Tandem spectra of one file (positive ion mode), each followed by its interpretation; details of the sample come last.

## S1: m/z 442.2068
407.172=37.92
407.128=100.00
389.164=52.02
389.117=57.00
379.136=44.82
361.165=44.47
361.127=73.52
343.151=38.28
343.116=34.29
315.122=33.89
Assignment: Ion C21H32NO9+, likely [M+NH4]+ of C21H28O9; structure open. RT = 4.6 min

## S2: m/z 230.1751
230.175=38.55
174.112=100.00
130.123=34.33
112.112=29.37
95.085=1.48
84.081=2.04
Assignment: [M+H]+ of C12H23NO3, probably Icaridin, CCC(C)OC(=O)N1CCCCC1CCO. RT = 4.6 min.
Annotated peaks: m/z 112.112 C7H14N+ | m/z 130.123 C7H16NO+ | m/z 174.112 C8H16NO3+ | m/z 230.175 C12H24NO3+ (precursor)
Structure candidates for C12H23NO3 [M+H]+, most likely first: Icaridin, CCC(C)OC(=O)N1CCCCC1CCO: 0.81 | none of these: 0.19

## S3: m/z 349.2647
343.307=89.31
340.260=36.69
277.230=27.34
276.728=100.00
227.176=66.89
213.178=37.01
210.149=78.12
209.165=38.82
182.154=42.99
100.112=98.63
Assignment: Fragments with one fitting formula: 100.112 C6H14N+. No confident formula. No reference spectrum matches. RT = 4.7 min

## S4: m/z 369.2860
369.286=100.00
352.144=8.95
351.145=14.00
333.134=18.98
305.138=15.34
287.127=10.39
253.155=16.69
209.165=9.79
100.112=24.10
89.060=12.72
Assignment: Fragments with one fitting formula: 100.112 C6H14N+, 89.060 C4H9O2+. No confident formula. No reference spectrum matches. RT = 4.7 min

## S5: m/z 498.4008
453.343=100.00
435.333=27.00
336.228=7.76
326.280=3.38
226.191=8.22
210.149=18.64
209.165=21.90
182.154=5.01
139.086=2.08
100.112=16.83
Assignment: Ion formula probably C25H56NO8+. The call may need more than this one scan. RT = 4.7 min.
Annotated peaks: m/z 182.154 C11H20NO+ | m/z 210.149 C12H20NO2+ | m/z 435.333 C23H47O7+ | m/z 453.343 C23H49O8+
Structure candidates for C25H52O8 [M+NH4]+, most likely first: CCCCCCCCCCCOCCOCCOCCOCCOCCOCCOCCO: 0.35 | none of these: 0.65

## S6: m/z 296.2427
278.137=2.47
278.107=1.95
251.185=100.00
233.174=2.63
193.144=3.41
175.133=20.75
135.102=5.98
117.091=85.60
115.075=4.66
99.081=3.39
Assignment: Tentatively CCOCC(C)OCC(C)OCC(C)OCC(C)O (C14H30O5, [M+NH4]+). Class: Organooxygen compounds. RT = 4.7 min.
Annotated peaks: m/z 115.075 C6H11O2+ | m/z 117.091 C6H13O2+ | m/z 135.102 C6H15O3+ | m/z 251.185 C12H27O5+
Structure candidates for C14H30O5 [M+NH4]+, most likely first: CCOCC(C)OCC(C)OCC(C)OCC(C)O: 0.62 | 2-[2-[2-(2-ethoxypropoxy)propoxy]propoxy]propan-1-ol, CCOC(C)COC(C)COC(C)COC(C)CO: 0.06 | none of these: 0.32

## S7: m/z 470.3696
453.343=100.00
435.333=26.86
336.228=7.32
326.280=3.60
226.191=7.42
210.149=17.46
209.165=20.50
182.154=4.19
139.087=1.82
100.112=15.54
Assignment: Tentatively O=C1CCCCC(=O)NCCCCCCNC(=O)CCCCC(=O)NCCCCCCN1 (C24H44N4O4, [M+NH4]+). RT = 4.7 min.
Annotated peaks: m/z 100.112 C6H14N+ | m/z 182.154 C11H20NO+ | m/z 209.165 C12H21N2O+ | m/z 210.149 C12H20NO2+ | m/z 226.191 C12H24N3O+ | m/z 435.333 C24H43N4O3+ | m/z 453.343 C24H45N4O4+
Structure candidates for C24H44N4O4 [M+NH4]+, most likely first: O=C1CCCCC(=O)NCCCCCCNC(=O)CCCCC(=O)NCCCCCCN1: 0.68 | none of these: 0.32

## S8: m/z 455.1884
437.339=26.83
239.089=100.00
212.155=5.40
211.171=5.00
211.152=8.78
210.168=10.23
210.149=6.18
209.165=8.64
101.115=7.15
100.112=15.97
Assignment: Tentatively Lactone G (AA-DEG), O=C1CCCCC(=O)OCCOCCO1 (C10H16O5, [2M+Na]+). This ion alone may not settle the call. RT = 4.7 min.
Annotated peaks: m/z 239.089 C10H16NaO5+

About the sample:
Source given for the study: environmental samples
Instrument: Q Exactive
Setting: coral reef
Material: reef water dissolved organic matter
Study: Moorea2021 Diel PearlJam Recharge
